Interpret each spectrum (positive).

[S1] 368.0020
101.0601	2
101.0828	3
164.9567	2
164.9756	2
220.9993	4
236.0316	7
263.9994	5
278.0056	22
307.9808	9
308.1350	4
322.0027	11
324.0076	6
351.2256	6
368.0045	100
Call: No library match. No formula scored well. Mass differences fit C2H4O2 to 307.9808. By mass alone: 101.0601 C5H9O2+. RT = 0.5 min

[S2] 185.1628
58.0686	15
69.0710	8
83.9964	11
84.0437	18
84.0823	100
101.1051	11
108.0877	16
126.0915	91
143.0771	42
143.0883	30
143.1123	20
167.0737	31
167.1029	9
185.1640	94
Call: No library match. No formula scored well. RT = 0.1 min

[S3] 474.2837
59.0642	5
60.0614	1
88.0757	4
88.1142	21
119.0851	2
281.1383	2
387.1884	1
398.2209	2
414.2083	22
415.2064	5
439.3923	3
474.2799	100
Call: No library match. No formula scored well. By mass alone: 119.0851 C9H11+, 88.0757 C4H10NO+. RT = 0.6 min

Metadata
Species: Homo sapiens
Material: plasma
Study: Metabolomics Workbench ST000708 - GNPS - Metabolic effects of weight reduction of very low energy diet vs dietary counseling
